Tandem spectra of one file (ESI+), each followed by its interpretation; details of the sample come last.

Scan(id="F1", prec_mz=468.3067, mz=np.array([110.071,111.074,156.076,157.080,166.085,213.158,285.160,344.173,345.180,346.182,465.200,466.202,466.294,468.307]), intensity=np.array([60,5,100,9,7,5,5,6,39,7,11,8,9,42]), annotation=["C5H8N3+","","C6H10N3O2+","","C9H12NO2+","C11H21N2O2+","","","","","","","","precursor"])
Likely formula C24H41N3O6 ([M+H]+, ion C24H42N3O6+). This scan alone may not settle the call. Eluted at 244 s.

Scan(id="F2", prec_mz=593.3334, mz=np.array([343.165,344.172,345.175,466.233,467.240,468.249,469.255,470.260,591.317,593.332]), intensity=np.array([100,73,15,5,5,13,10,3,15,19]), annotation=["","","","","C28H35O6+ loss of C5H10N4","","C28H37O6+ loss of C5H8N4","","","precursor"])
Likely formula C33H44N4O6 ([M+H]+, ion C33H45N4O6+). Eluted at 257 s.
Structure candidates for C33H44N4O6 [M+H]+, most likely first: CCC1=C(C)C(=O)NC1CC1=NC(=Cc2[nH]c(CC3NC(=O)C(CC)C3C)c(C)c2CCC(=O)O)C(CCC(=O)O)=C1C (in silico): 12%; CCC=C(C)C(Cc1[nH]c(C=C2N=C(CC3NC(=O)C(C)=C3CC)C(C)=C2CCC(=O)O)c(CCC(=O)O)c1C)NC=O: 4%; other: 84%

Scan(id="F3", prec_mz=466.2373, mz=np.array([86.096,112.075,169.132,172.114,181.132,182.138,209.129,225.159,226.162,253.154,273.162,279.168,303.049,345.146]), intensity=np.array([15,12,15,10,56,10,12,100,18,21,14,25,44,15]), annotation=["C5H12N+","C6H10NO+","C9H17N2O+","C9H18NS+","C10H17N2O+","","","C12H21N2O2+","","C13H21N2O3+","","C15H23N2O3+ loss of C8H13NO2S","","C15H25N2O5S+ loss of C8H11N"])
Likely formula C23H35N3O5S ([M+H]+, ion C23H36N3O5S+). Eluted at 269 s.

Scan(id="F4", prec_mz=487.2361, mz=np.array([145.101,159.116,182.080,211.148,245.153,259.168,295.164,335.236,336.240,353.247,354.250,371.257,372.261,373.265]), intensity=np.array([3,4,5,4,4,6,6,13,3,41,12,100,30,4]), annotation=["","","","","","C17H23O2+","","C21H35OS+ loss of C3H4O7","","C21H37O2S+ loss of C3H2O6","","C21H39O3S+ loss of C3O5","",""])
Best ion formula, uncertain: C24H39O8S+. Eluted at 275 s.
Structure candidates for C24H38O8S [M+H]+, most likely first: CC(CCC(=O)O)C1CCC2C3C(OS(=O)(=O)O)CC4CC(=O)CCC4(C)C3CC(O)C12C: 22%; CC(CCC(=O)O)C1CCC2C3C(O)C=C4CC(OS(=O)(=O)O)CCC4(C)C3CC(O)C12C (in silico): 3%; other: 75%

Scan(id="F5", prec_mz=369.2251, mz=np.array([107.086,119.085,133.101,145.100,147.116,159.116,161.132,171.116,185.132,199.147,213.163,227.180,247.168,355.263]), intensity=np.array([18,20,23,35,19,22,14,17,17,21,33,15,16,100]), annotation=["C8H11+","C9H11+","C10H13+","C11H13+","C11H15+","C12H15+","C12H17+","C13H15+ loss of C7H18O6","C14H17+ loss of C6H16O6","C15H19+ loss of C5H14O6","","C17H23+ loss of C3H10O6","C16H23O2+ loss of C4H10O4",""])
Best ion formula, uncertain: C20H33O6+. Another ion of the same compound would help confirm this. Eluted at 284 s.

Scan(id="F6", prec_mz=355.2621, mz=np.array([95.086,107.085,119.085,131.085,133.100,145.101,147.115,159.117,161.132,171.115,199.148,213.164,353.231,355.261]), intensity=np.array([25,26,27,37,36,36,34,46,23,24,26,31,67,100]), annotation=["C7H11+","C8H11+","C9H11+","C10H11+","C10H13+","C11H13+","C11H15+","C12H15+ loss of C12H20O2","C12H17+ loss of C12H18O2","C13H15+ loss of C11H20O2","C15H19+ loss of C9H16O2","C16H21+ loss of C8H14O2","","precursor"])
Likely formula C24H38O4 ([M+H-2H2O]+, ion C24H35O2+). Class: Steroids and steroid derivatives. Eluted at 289 s.
Structure candidates for C24H38O4 [M+H-2H2O]+, most likely first: 3alpha,12beta-Dihydroxy-5beta-chol-9(11)-en-24-oic Acid, CC(CCC(=O)O)C1CCC2C3CCC4CC(O)CCC4(C)C3=CC(O)C12C: 18%; CC(CCC(=O)O)C1CCC2C3C(O)CC4CCC=CC4(C)C3CC(O)C12C: 11%; other: 71%

Scan(id="F7", prec_mz=395.2902, mz=np.array([70.065,147.079,151.074,161.095,163.074,175.074,175.111,245.189,255.174,273.185,330.242,359.269,360.255,377.279]), intensity=np.array([30,54,51,31,59,46,38,47,34,48,100,95,44,74]), annotation=["C4H8N+","C10H11O+","C9H11O2+","C11H13O+","C10H11O2+","C11H11O2+","C12H15O+","C17H25O+ loss of C5H14N2O3","","","C21H32NO2+ loss of CH7NO2","C22H35N2O2+ loss of 2 H2O","C22H34NO3+ loss of H2O + NH3","C22H37N2O3+ loss of H2O"])
Likely formula C22H38N2O4 ([M+H]+, ion C22H39N2O4+). This scan alone may not settle the call. Eluted at 293 s.

Scan(id="F8", prec_mz=379.2951, mz=np.array([147.079,151.074,161.095,163.075,175.074,175.111,227.178,245.189,255.174,273.184,344.258,345.260,361.284,362.287]), intensity=np.array([43,24,21,41,36,25,20,37,19,37,100,21,81,19]), annotation=["C10H11O+","C9H11O2+","C11H13O+","C10H11O2+","C11H11O2+","C12H15O+","","C17H25O+ loss of C5H14N2O2","","","C22H34NO2+ loss of H2O + NH3","","C22H37N2O2+ loss of H2O",""])
Best ion formula, uncertain: C22H39N2O3+. Eluted at 296 s.

Scan(id="F9", prec_mz=491.3111, mz=np.array([84.081,128.070,128.106,130.086,166.158,183.185,210.148,255.170,327.195,360.216,404.229,405.236,473.300,474.304]), intensity=np.array([29,24,13,39,13,29,14,64,31,17,28,22,100,26]), annotation=["C5H10N+","C6H10NO2+","C7H14NO+","C6H12NO2+","C11H20N+","C11H23N2+","C12H20NO2+","C13H23N2O3+","C21H27O3+ loss of C6H16N2O3","C21H30NO4+ loss of C6H13NO2","","C22H33N2O5+ loss of C5H10O","C27H41N2O5+ loss of H2O",""])
Best ion formula, uncertain: C27H43N2O6+. This scan alone may not settle the call. Eluted at 299 s.

Scan(id="F10", prec_mz=429.2615, mz=np.array([105.069,121.101,133.100,135.115,145.101,147.116,159.116,161.130,211.145,353.246,371.259,413.304,427.258,429.261]), intensity=np.array([7,8,7,7,12,11,14,8,7,11,11,9,9,100]), annotation=["C8H9+","C9H13+","C10H13+","","C11H13+","C11H15+","C12H15+","","","","C24H35O3+ loss of H3NaO2","","",""])
Best ion formula, uncertain: C24H38NaO5+. This scan alone may not settle the call. Eluted at 303 s.

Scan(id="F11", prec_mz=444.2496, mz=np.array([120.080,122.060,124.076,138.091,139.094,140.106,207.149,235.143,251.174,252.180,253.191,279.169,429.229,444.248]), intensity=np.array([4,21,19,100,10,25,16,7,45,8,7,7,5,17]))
Ranked ion formulas (unconfirmed): C22H39NO6P+ (95% of fragment height); C24H34N3O5+ (92% of fragment height). Eluted at 304 s.

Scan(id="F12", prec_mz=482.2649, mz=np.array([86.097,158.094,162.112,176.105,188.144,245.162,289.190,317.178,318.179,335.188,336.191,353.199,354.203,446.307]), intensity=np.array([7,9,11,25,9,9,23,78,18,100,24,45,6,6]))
By mass alone: 86.097 C5H12N+. Ranked ion formulas (unconfirmed): C27H36N3O5+ (88% of fragment height). Eluted at 315 s.

Scan(id="F13", prec_mz=407.2797, mz=np.array([93.070,95.085,107.085,109.100,133.100,135.115,147.118,149.096,161.132,213.163,323.195,341.204,353.247,405.175]), intensity=np.array([26,17,16,27,17,17,26,17,17,16,100,52,31,17]), annotation=["C7H9+","C7H11+","C8H11+","C8H13+","C10H13+","C10H15+","C11H15+","C10H13O+","C12H17+","C16H21+ loss of C8H18O5","","","C24H33O2+ loss of 3 H2O",""])
The ion is C24H39O5+. Class: Steroids and steroid derivatives. This scan alone may not settle the call. Eluted at 321 s.
Structure candidates for C24H38O5 [M+H]+, most likely first: 3-alpha-7-beta-12-keto, CC(CCC(=O)O)C1CCC2C3C(O)CC4CC(O)CCC4(C)C3CC(=O)C12C: 7%; 2beta,3beta-Dihydroxy-6-oxo-5alpha-cholan-24-oic Acid, CC(CCC(=O)O)C1CCC2C3CC(=O)C4CC(O)C(O)CC4(C)C3CCC12C: 4%; 7-Ketodeoxycholic acid, CC(CCC(=O)O)C1CCC2C3C(=O)CC4CC(O)CCC4(C)C3CC(O)C12C: 4%; other: 85%

Scan(id="F14", prec_mz=593.3336, mz=np.array([124.075,180.101,181.105,238.086,299.176,303.170,304.173,343.166,344.172,468.249,469.250]), intensity=np.array([6,100,11,3,3,55,14,13,10,12,3]), annotation=["C7H10NO+","C10H14NO2+","","","","C17H23N2O3+","","","C22H22N3O+","",""])
Tentatively Urobilinogen, CCC1=C(C)C(Cc2[nH]c(Cc3[nH]c(CC4NC(=O)C(C)=C4CC)c(C)c3CCC(=O)O)c(CCC(=O)O)c2C)NC1=O (C33H44N4O6, [M+H]+). Class: Tetrapyrroles and derivatives. Eluted at 322 s.
Structure candidates for C33H44N4O6 [M+H]+, most likely first: Urobilinogen, CCC1=C(C)C(Cc2[nH]c(Cc3[nH]c(CC4NC(=O)C(C)=C4CC)c(C)c3CCC(=O)O)c(CCC(=O)O)c2C)NC1=O: 65%; CCC1=C(C)C(Cc2[nH]c(Cc3[nH]c(CC4NC(=O)C(CC)=C4C)c(C)c3CCC(=O)O)c(CCC(=O)O)c2C)NC1=O: 6%; other: 29%

Scan(id="F15", prec_mz=593.3334, mz=np.array([124.075,180.101,181.104,303.170,304.173,343.165,344.172,345.178,468.249,470.265]), intensity=np.array([5,100,12,38,7,6,5,2,4,2]), annotation=["C7H10NO+","C10H14NO2+","","C17H23N2O3+","","","","","",""])
Tentatively Urobilinogen, CCC1=C(C)C(Cc2[nH]c(Cc3[nH]c(CC4NC(=O)C(C)=C4CC)c(C)c3CCC(=O)O)c(CCC(=O)O)c2C)NC1=O (C33H44N4O6, [M+H]+). Class: Tetrapyrroles and derivatives. Eluted at 327 s.
Structure candidates for C33H44N4O6 [M+H]+, most likely first: Urobilinogen, CCC1=C(C)C(Cc2[nH]c(Cc3[nH]c(CC4NC(=O)C(C)=C4CC)c(C)c3CCC(=O)O)c(CCC(=O)O)c2C)NC1=O: 65%; CCC1=C(C)C(Cc2[nH]c(Cc3[nH]c(CC4NC(=O)C(CC)=C4C)c(C)c3CCC(=O)O)c(CCC(=O)O)c2C)NC1=O: 6%; other: 29%

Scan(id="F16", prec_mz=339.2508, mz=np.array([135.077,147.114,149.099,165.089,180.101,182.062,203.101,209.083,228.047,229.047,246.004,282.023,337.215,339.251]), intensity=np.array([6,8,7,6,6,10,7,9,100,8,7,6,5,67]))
The ion is C20H35O4+. This scan alone may not settle the call. Much of the strong signal is not assigned to this ion. Eluted at 332 s.

Scan(id="F17", prec_mz=413.2663, mz=np.array([95.085,107.085,109.101,135.115,145.101,147.116,159.118,161.131,201.163,252.188,253.194,397.306,411.250,413.266]), intensity=np.array([4,4,6,4,7,6,7,5,4,4,5,8,14,100]), annotation=["C7H11+","C8H11+","C8H13+","","C11H13+","C11H15+","","C12H17+","C15H21+","","","","","precursor"])
The ion is C24H38NaO4+. Another ion of the same compound would help confirm this. Eluted at 347 s.

Scan(id="F18", prec_mz=260.0733, mz=np.array([115.054,158.059,159.025,166.065,167.073,169.052,183.067,184.075,194.059,195.067,196.073,200.051,202.033,228.047]), intensity=np.array([32,13,51,17,20,11,30,17,27,57,11,39,17,100]), annotation=["C9H7+ loss of C5H7NO2S","C10H8NO+ loss of C4H6OS","C10H7S+ loss of C4H7NO2","C12H8N+ loss of C2H6O2S","","","","C12H10NO+ loss of C2H4OS","C13H8NO+ loss of CH6OS","","","C12H10NS+ loss of C2H4O2","C11H8NOS+ loss of C3H6O","C13H10NOS+ loss of CH4O"])
Best ion formula, uncertain: C14H14NO2S+. Eluted at 350 s.

Scan(id="F19", prec_mz=335.2190, mz=np.array([109.099,119.085,121.105,123.080,123.119,177.054,191.069,217.082,219.140,277.141,315.077,333.193,335.218]), intensity=np.array([14,17,15,13,14,15,13,17,14,27,15,15,100]), annotation=["C8H13+","C9H11+","","C8H11O+","","C10H9O3+ loss of C10H22O","C11H11O3+ loss of C9H20O","","","C16H21O4+ loss of C4H10","","","precursor"])
Best ion formula, uncertain: C20H31O4+. This scan alone may not settle the call. Eluted at 350 s.

Scan(id="F20", prec_mz=389.2687, mz=np.array([133.100,145.100,147.116,157.100,159.116,161.131,199.151,213.161,228.048,307.241,325.252,353.243,355.260,371.256]), intensity=np.array([15,35,67,19,28,37,20,17,74,27,100,19,19,21]), annotation=["C10H13+","C11H13+","C11H15+","C12H13+","C12H15+","C12H17+","","C16H21+ loss of C8H16O4","","C23H31+ loss of CH6O4","C23H33O+ loss of CH2O2 + H2O","C24H33O2+ loss of 2 H2O","","C24H35O3+ loss of H2O"])
Likely formula C24H36O4 ([M+H]+, ion C24H37O4+). Class: Steroids and steroid derivatives. Eluted at 351 s.
Structure candidates for C24H36O4 [M+H]+, most likely first: 3,12-Diketocholanic acid, CC(CCC(=O)O)C1CCC2C3CCC4CC(=O)CCC4(C)C3CC(=O)C12C: 49%; 7,12-Dioxo-5beta-cholan-24-oic acid, CC(CCC(=O)O)C1CCC2C3C(=O)CC4CCCCC4(C)C3CC(=O)C12C: 4%; other: 47%

Scan(id="F21", prec_mz=260.0728, mz=np.array([115.053,158.059,159.026,167.073,169.052,183.067,184.075,194.059,195.066,196.072,200.053,202.031,228.047,229.048]), intensity=np.array([19,11,48,25,21,22,13,41,55,15,38,20,100,9]), annotation=["C9H7+ loss of C5H7NO2S","C10H8NO+ loss of C4H6OS","C10H7S+ loss of C4H7NO2","","","","C12H10NO+ loss of C2H4OS","C13H8NO+ loss of CH6OS","","","C12H10NS+ loss of C2H4O2","C11H8NOS+ loss of C3H6O","C13H10NOS+ loss of CH4O",""])
Best ion formula, uncertain: C14H14NO2S+. Eluted at 352 s.

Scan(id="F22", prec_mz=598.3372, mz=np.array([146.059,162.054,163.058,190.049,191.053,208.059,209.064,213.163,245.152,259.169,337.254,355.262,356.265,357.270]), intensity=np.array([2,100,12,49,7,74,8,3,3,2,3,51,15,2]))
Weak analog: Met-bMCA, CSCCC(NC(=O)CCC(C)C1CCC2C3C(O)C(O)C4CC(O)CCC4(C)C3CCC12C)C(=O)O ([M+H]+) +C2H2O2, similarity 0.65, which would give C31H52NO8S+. Eluted at 355 s.

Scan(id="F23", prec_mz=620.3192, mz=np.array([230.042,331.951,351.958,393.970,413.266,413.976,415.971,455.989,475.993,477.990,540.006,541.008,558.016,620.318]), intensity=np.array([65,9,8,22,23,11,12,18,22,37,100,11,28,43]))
Best ion formula, uncertain: C34H47NNaO8+. Another ion of the same compound would help confirm this. Much of the strong signal is not assigned to this ion. Eluted at 355 s.

Scan(id="F24", prec_mz=335.2187, mz=np.array([109.101,111.045,123.080,133.100,135.082,135.114,139.074,151.075,152.077,163.110,173.132,191.106,205.119,335.217]), intensity=np.array([6,5,12,6,5,7,5,100,7,5,5,27,5,42]), annotation=["C8H13+","C6H7O2+","C8H11O+","C10H13+","","","C8H11O2+ loss of C12H20O2","C9H11O2+ loss of C11H20O2","","C11H15O+ loss of C9H16O3","C13H17+ loss of C7H14O4","C12H15O2+ loss of C8H16O2","","precursor"])
Best ion formula, uncertain: C20H31O4+. This scan alone may not settle the call. Eluted at 357 s.

Scan(id="F25", prec_mz=260.0731, mz=np.array([159.068,175.044,200.069,203.039,204.044,212.070,216.047,217.054,228.047,230.026,245.050,246.052,247.048,260.073]), intensity=np.array([4,6,7,25,4,5,19,4,5,12,100,12,4,7]), annotation=["","","C12H10NO2+ loss of C2H4S","","","C13H10NO2+ loss of CH4S","C12H10NOS+ loss of C2H4O","","C13H10NOS+ loss of CH4O","C12H8NO2S+ loss of C2H6","","","","precursor"])
Likely formula C14H13NO2S ([M+H]+, ion C14H14NO2S+). Eluted at 358 s.

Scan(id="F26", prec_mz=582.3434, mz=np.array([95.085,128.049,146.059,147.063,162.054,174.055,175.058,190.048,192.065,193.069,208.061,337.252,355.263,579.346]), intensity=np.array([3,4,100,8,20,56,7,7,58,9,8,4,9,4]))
Ranked ion formulas (unconfirmed): C34H48NO7+ (89% of fragment height). Eluted at 358 s.

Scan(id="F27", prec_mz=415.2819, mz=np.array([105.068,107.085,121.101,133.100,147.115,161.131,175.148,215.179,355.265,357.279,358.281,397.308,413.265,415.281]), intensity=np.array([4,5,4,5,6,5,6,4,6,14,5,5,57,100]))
The ion is C24H40NaO4+. Eluted at 365 s.

Scan(id="F28", prec_mz=647.5089, mz=np.array([95.086,109.100,123.117,135.117,137.132,147.115,161.130,243.210,261.221,262.223,279.231,280.235,297.241,298.246]), intensity=np.array([6,6,5,4,4,4,4,7,22,5,100,21,31,6]), annotation=["C7H11+","C8H13+","C9H15+","","","","","C18H27+","C18H29O+","","C18H31O2+","","C18H33O3+",""])
Best ion formula, uncertain: C36H71O9+. Eluted at 367 s.

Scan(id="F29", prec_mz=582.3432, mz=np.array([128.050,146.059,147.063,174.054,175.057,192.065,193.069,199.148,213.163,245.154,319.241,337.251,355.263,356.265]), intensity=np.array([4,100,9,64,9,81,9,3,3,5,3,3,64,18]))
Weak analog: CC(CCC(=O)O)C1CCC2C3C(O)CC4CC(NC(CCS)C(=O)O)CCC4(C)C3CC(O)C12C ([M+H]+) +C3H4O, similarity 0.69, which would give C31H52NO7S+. Eluted at 371 s.

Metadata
Species: Mus musculus
Instrument: maXis
Preparation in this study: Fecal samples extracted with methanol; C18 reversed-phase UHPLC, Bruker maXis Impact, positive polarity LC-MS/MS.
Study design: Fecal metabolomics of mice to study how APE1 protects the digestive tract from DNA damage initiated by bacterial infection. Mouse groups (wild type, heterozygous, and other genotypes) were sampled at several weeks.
Sample: material: feces; extract: methanol; method: C18 RP-UHPLC, positive mode, maXis Impact
Title: SEED Mouse Fecal
